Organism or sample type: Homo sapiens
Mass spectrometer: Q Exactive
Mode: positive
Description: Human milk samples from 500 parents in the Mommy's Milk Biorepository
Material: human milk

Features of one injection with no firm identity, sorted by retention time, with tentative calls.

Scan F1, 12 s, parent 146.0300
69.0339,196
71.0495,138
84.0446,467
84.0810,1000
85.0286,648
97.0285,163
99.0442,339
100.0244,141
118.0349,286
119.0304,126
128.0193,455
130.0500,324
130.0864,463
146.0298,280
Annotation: Precursor loses H2O to 128.0193, CO to 118.0349, CH2O2 to 100.0244.

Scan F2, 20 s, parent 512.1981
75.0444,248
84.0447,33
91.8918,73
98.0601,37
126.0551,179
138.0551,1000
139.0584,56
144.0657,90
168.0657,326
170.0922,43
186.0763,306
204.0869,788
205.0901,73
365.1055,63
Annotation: Tentatively globo-H, CC(=O)NC1C(O)OC(CO)C(O)C1OC1OC(CO)C(O)C(O)C1OC1OC(C)C(O)C(O)C1O or a related isomer (C20H35NO15, [M+H-H2O]+). Likely class: Organooxygen compounds.
Candidates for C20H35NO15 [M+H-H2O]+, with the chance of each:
globo-H, CC(=O)NC1C(O)OC(CO)C(O)C1OC1OC(CO)C(O)C(O)C1OC1OC(C)C(O)C(O)C1O 0.31
Glycan Le-X Trisaccharide, CC(=O)NC1C(O)OC(CO)C(OC2OC(CO)C(O)C(O)C2O)C1OC1OC(C)C(O)C(O)C1O 0.08
Glycan Le-A Trisaccharide, CC(=O)NC1C(O)OC(CO)C(OC2OC(C)C(O)C(O)C2O)C1OC1OC(CO)C(O)C(O)C1O 0.06
other 0.55
Annotated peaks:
75.0444 = C3H7O2+
126.0551 = C6H8NO2+
138.0551 = C7H8NO2+
144.0657 = C6H10NO3+
168.0657 = C8H10NO3+
186.0763 = C8H12NO4+
204.0869 = C8H14NO5+

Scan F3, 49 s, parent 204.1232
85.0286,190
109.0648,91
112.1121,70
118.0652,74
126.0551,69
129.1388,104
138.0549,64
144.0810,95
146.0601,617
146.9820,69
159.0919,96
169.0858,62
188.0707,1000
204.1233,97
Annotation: Tentative composition C9H18NO4+. Some main peaks are unassigned, so the spectrum may be mixed.

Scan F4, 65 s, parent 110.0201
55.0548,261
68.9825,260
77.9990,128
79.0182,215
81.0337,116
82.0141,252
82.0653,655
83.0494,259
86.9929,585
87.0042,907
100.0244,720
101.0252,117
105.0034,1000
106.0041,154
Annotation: Reads as magnesium adduct ion (MgC2H4N3O+).

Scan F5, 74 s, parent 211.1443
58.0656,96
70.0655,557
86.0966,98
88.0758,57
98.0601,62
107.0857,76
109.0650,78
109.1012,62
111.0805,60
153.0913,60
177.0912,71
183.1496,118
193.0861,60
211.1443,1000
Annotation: Tentatively Cyclo(proline-leucine), CC(C)CC1NC(=O)C2CCCN2C1=O or a related isomer (C11H18N2O2, [M+H]+). Likely class: Carboxylic acids and derivatives.
Candidates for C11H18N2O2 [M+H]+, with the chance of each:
Cyclo(proline-leucine), CC(C)CC1NC(=O)C2CCCN2C1=O 0.66
CC(C)CC1C(=O)NC2CCCN2C1=O 0.09
other 0.25
Annotated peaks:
58.0656 = C3H8N+ loss of C8H11NO2
70.0655 = C4H8N+ loss of C7H11NO2
86.0966 = C5H12N+ loss of C6H7NO2
88.0758 = C4H10NO+ loss of C7H9NO
98.0601 = C5H8NO+ loss of C6H11NO
107.0857 = C8H11+ loss of C3H8N2O2
109.0650 = C7H9O+ loss of C4H10N2O
109.1012 = C8H13+ loss of C3H6N2O2
111.0805 = C7H11O+ loss of C4H8N2O
153.0913 = C9H13O2+ loss of C2H6N2
183.1496 = C10H19N2O+ loss of CO
211.1443 = C11H19N2O2+ (precursor)

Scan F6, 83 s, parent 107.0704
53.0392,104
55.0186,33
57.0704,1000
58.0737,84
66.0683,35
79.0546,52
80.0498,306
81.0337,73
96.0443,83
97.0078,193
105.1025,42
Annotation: C4H11O3+; most likely C4H10O3 as [M+H]+. No structure assigned.

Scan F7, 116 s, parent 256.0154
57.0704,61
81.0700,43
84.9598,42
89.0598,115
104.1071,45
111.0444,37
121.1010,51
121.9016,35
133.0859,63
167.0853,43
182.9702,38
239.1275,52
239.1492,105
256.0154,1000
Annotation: Composition C9H8Cl2N5+; not identified further. This scan alone may not settle the call.

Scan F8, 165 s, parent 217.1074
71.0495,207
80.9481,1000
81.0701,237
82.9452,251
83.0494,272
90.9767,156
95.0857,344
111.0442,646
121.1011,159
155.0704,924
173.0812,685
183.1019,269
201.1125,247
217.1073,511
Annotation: Precursor loses C6H10O4 to 71.0495. Low-mass fragments fit 173.0812 C8H13O4+, 155.0704 C8H11O3+, 111.0442 C6H7O2+, 95.0857 C7H11+, 83.0494 C5H7O+, 81.0701 C6H9+, 71.0495 C4H7O+.

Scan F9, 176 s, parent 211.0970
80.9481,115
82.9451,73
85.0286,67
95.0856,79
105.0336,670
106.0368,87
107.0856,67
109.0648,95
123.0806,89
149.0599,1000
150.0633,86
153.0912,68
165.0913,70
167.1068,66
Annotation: [M+H]+ of C11H14O4; best candidate, uncertain: 2-(2-Hydroxyethoxy)ethyl benzoate, O=C(OCCOCCO)c1ccccc1. Likely class: Benzene and substituted derivatives.
Candidates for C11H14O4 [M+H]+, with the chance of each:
2-(2-Hydroxyethoxy)ethyl benzoate, O=C(OCCOCCO)c1ccccc1 0.51
other 0.49
Annotated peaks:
85.0286 = C4H5O2+ loss of C7H10O2
95.0856 = C7H11+ loss of C4H4O4
105.0336 = C7H5O+ loss of C4H10O3
107.0856 = C8H11+ loss of C3H4O4
109.0648 = C7H9O+ loss of C4H6O3
123.0806 = C8H11O+ loss of C3H4O3
149.0599 = C9H9O2+ loss of C2H6O2
153.0912 = C9H13O2+ loss of C2H2O2
165.0913 = C10H13O2+ loss of CH2O2
167.1068 = C10H15O2+ loss of CO2

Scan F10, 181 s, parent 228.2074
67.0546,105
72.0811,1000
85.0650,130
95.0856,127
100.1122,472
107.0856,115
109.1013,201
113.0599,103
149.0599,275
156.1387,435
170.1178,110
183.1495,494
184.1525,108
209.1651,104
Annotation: Composition C12H26N3O+; not identified further. This scan alone may not settle the call.
Annotated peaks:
67.0546 = C5H7+ loss of C7H19N3O
72.0811 = C4H10N+ loss of C8H16N2O
85.0650 = C5H9O+ loss of C7H17N3
95.0856 = C7H11+ loss of C5H15N3O
100.1122 = C6H14N+ loss of C6H12N2O
107.0856 = C8H11+ loss of C4H15N3O
109.1013 = C8H13+ loss of C4H13N3O
156.1387 = C9H18NO+ loss of C3H8N2
183.1495 = C10H19N2O+ loss of C2H7N

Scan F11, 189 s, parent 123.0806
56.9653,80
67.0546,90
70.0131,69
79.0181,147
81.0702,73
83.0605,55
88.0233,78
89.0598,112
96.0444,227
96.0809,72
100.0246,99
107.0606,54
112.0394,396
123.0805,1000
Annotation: C8H11O+; most likely C8H10O as [M+H]+. No structure assigned.

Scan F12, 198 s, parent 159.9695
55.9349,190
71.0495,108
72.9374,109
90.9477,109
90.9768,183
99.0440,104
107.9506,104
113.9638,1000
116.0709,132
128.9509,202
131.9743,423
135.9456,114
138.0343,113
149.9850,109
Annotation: Reads as inorganic or metal-containing ion.

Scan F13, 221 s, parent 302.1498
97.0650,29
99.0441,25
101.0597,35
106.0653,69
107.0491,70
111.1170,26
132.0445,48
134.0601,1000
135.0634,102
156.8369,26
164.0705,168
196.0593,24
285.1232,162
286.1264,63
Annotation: C16H20N3O3+; most likely C16H16N2O3 as [M+NH4]+. No structure assigned.
Candidates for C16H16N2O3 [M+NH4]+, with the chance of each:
COC(=O)Nc1ccc(Cc2ccc(NC=O)cc2)cc1 (in silico) 0.19
other 0.81
Annotated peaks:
106.0653 = C7H8N+ loss of C9H12N2O3
107.0491 = C7H7O+ loss of C9H13N3O2
132.0445 = C8H6NO+ loss of C8H14N2O2
134.0601 = C8H8NO+ loss of C8H12N2O2
164.0705 = C9H10NO2+ loss of C7H10N2O
285.1232 = C16H17N2O3+ loss of NH3

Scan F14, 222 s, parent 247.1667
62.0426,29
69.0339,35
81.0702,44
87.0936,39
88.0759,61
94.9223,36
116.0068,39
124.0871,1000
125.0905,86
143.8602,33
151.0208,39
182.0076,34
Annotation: Tentative composition C12H19N6+. This scan alone may not settle the call.
Annotated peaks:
81.0702 = C6H9+ loss of C6H10N6
124.0871 = C6H10N3+ loss of C6H9N3

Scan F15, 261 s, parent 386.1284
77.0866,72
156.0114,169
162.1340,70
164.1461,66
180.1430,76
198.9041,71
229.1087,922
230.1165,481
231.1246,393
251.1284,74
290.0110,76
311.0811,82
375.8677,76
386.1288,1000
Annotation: C18H20N5O3S+; most likely C18H19N5O3S as [M+H]+. No structure assigned.
Candidates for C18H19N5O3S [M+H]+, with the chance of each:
Nc1ccc(S(=O)(=O)Nc2nc3ccccc3nc2N2CCOCC2)cc1 0.26
other 0.74
Annotated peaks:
156.0114 = C6H6NO2S+
229.1087 = C12H13N4O+ loss of C6H7NO2S
230.1165 = C12H14N4O+•
231.1246 = C12H15N4O+ loss of C6H5NO2S
386.1288 = C18H20N5O3S+ (precursor)

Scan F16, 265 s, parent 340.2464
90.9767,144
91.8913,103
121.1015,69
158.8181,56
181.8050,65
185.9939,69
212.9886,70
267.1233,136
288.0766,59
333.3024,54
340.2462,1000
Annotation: Tentative composition C17H35NNaO4+. Another ion of the same compound would help confirm this.

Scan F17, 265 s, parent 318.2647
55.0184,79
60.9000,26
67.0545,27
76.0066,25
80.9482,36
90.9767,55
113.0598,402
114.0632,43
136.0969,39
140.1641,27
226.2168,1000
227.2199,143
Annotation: Candidate ion formulas, none certain: C17H36NO4+ (score 0.67, explains 60%). Assuming C17H36NO4+: fragments: 226.2168 C14H28NO+, 113.0598 C6H9O2+, 55.0184 C3H3O+.

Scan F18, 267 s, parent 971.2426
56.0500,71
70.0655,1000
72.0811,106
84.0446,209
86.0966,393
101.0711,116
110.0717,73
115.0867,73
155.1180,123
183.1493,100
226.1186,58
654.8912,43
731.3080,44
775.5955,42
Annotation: Low-mass fragments fit 155.1180 C8H15N2O+, 115.0867 C5H11N2O+, 110.0717 C5H8N3+, 101.0711 C4H9N2O+, 86.0966 C5H12N+, 84.0446 C4H6NO+, 72.0811 C4H10N+, 70.0655 C4H8N+, 56.0500 C3H6N+. Commonly read as 86.0966 (leucine or isoleucine immonium), 84.0446 (glutamate or glutamine fragment), 70.0655 (proline immonium), though other structures fit.

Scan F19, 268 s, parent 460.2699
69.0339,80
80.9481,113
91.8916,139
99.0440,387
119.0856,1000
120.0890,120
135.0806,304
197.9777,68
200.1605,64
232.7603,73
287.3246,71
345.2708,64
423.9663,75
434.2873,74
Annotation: Composition C26H38NO6+; not identified further. This scan alone may not settle the call.
Annotated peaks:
69.0339 = C4H5O+
99.0440 = C5H7O2+
119.0856 = C9H11+
135.0806 = C9H11O+

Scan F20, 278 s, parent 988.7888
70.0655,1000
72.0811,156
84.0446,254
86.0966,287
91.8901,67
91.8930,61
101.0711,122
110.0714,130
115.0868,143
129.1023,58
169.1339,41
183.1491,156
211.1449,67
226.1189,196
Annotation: Low-mass fragments fit 129.1023 C6H13N2O+, 115.0868 C5H11N2O+, 110.0714 C5H8N3+, 101.0711 C4H9N2O+, 86.0966 C5H12N+, 84.0446 C4H6NO+, 72.0811 C4H10N+, 70.0655 C4H8N+. Commonly read as 86.0966 (leucine or isoleucine immonium), 84.0446 (glutamate or glutamine fragment), 70.0655 (proline immonium), though other structures fit.

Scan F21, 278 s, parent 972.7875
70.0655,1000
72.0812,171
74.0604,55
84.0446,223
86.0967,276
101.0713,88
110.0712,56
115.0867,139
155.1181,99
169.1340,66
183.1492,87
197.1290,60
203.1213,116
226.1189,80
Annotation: Low-mass fragments fit 169.1340 C9H17N2O+, 155.1181 C8H15N2O+, 115.0867 C5H11N2O+, 110.0712 C5H8N3+, 101.0713 C4H9N2O+, 86.0967 C5H12N+, 84.0446 C4H6NO+, 74.0604 C3H8NO+, 72.0812 C4H10N+, 70.0655 C4H8N+. Commonly read as 86.0967 (leucine or isoleucine immonium), 84.0446 (glutamate or glutamine fragment), 70.0655 (proline immonium), though other structures fit.

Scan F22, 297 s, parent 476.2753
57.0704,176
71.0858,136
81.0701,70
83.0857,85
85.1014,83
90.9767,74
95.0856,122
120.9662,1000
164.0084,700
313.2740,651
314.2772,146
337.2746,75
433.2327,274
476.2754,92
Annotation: Composition C21H44NNaO7P+; not identified further. Likely class: Glycerophospholipids.
Annotated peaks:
57.0704 = C4H9+
71.0858 = C5H11+
81.0701 = C6H9+
83.0857 = C6H11+
85.1014 = C6H13+
95.0856 = C7H11+
164.0084 = C2H8NNaO4P+
313.2740 = C19H37O3+ loss of C2H7NNaO4P
433.2327 = C19H39NaO7P+ loss of C2H5N
476.2754 = C21H44NNaO7P+ (precursor)

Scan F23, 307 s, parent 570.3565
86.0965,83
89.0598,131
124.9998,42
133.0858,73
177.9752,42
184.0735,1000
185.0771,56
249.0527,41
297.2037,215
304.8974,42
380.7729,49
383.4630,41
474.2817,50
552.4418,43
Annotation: C30H53NO7P+; most likely C30H52NO7P as [M+H]+. No structure assigned. Likely class: Glycerophospholipids. This scan alone may not settle the call.
Annotated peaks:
86.0965 = C5H12N+
124.9998 = C2H6O4P+
184.0735 = C5H15NO4P+
249.0527 = C9H14O6P+

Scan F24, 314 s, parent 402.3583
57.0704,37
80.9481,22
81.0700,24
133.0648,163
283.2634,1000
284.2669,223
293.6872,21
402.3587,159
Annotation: Tentative composition C23H48NO4+.
Candidates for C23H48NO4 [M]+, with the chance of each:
2-hexadecanoyloxyethyl-bis(2-hydroxyethyl)-methylazanium, CCCCCCCCCCCCCCCC(=O)OCC[N+](C)(CCO)CCO 0.30
other 0.70
Annotated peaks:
133.0648 = C9H9O+
283.2634 = C18H35O2+ loss of C5H13NO2
402.3587 = C23H48NO4+ (precursor)

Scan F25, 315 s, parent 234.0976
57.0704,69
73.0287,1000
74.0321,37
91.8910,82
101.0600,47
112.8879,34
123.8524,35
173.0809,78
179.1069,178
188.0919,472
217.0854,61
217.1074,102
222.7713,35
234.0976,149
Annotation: Composition C9H16NO6+; not identified further. Likely class: Carboxylic acids and derivatives. This scan alone may not settle the call.
Candidates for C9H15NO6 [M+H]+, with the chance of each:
2-[bis(2-formyloxyethyl)amino]ethyl formate, O=COCCN(CCOC=O)CCOC=O 0.38
3-[bis(2-formyloxyethyl)amino]propanoic acid, O=COCCN(CCOC=O)CCC(=O)O 0.05
3-[bis(2-carboxyethyl)amino]propanoic acid, O=C(O)CCN(CCC(=O)O)CCC(=O)O 0.04
other 0.53
Annotated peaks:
57.0704 = C4H9+ loss of C5H7NO6
73.0287 = C3H5O2+ loss of C6H11NO4
101.0600 = C5H9O2+ loss of C4H7NO4
173.0809 = C8H13O4+ loss of CH3NO2
188.0919 = C8H14NO4+ loss of CH2O2
234.0976 = C9H16NO6+ (precursor)

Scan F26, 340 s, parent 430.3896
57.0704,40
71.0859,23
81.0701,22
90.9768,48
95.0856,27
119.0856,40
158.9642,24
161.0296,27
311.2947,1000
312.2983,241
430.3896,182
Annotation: Tentatively bis(2-hydroxyethyl)-methyl-(2-octadecanoyloxyethyl)azanium, CCCCCCCCCCCCCCCCCC(=O)OCC[N+](C)(CCO)CCO or a related isomer (C25H52NO4, [M]+).
Candidates, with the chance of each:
bis(2-hydroxyethyl)-methyl-(2-octadecanoyloxyethyl)azanium, CCCCCCCCCCCCCCCCCC(=O)OCC[N+](C)(CCO)CCO as [M]+ 0.60
2-(2-prop-2-enoxyethoxy)ethyl octadecanoate, C=CCOCCOCCOC(=O)CCCCCCCCCCCCCCCCC as [M+NH4]+ 0.04
2-[2-[2-(methylamino)ethoxy]ethoxy]ethyl octadecanoate, CCCCCCCCCCCCCCCCCC(=O)OCCOCCOCCNC as [M+H]+ 0.03
other 0.33
Annotated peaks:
57.0704 = C4H9+
119.0856 = C9H11+
311.2947 = C20H39O2+ loss of C5H13NO2
430.3896 = C25H52NO4+ (precursor)

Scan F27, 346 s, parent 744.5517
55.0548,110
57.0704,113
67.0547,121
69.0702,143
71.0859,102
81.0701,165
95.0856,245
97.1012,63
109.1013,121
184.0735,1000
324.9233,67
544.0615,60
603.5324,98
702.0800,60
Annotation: Low-mass fragments fit 109.1013 C8H13+, 97.1012 C7H13+, 95.0856 C7H11+, 81.0701 C6H9+, 71.0859 C5H11+, 69.0702 C5H9+, 67.0547 C5H7+, 57.0704 C4H9+, 55.0548 C4H7+.

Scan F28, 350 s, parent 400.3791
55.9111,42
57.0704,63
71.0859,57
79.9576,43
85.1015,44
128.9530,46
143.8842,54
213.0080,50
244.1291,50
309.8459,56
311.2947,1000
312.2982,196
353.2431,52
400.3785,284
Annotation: Composition C24H50NO3+; not identified further. This scan alone may not settle the call.
Annotated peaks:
57.0704 = C4H9+
71.0859 = C5H11+
85.1015 = C6H13+
311.2947 = C20H39O2+ loss of C4H11NO
400.3785 = C24H50NO3+ (precursor)

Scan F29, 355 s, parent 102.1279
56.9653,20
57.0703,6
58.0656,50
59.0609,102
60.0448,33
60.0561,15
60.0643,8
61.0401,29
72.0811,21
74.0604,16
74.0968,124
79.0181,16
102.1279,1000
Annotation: C6H16N+; most likely C6H15N as [M+H]+. No structure assigned.
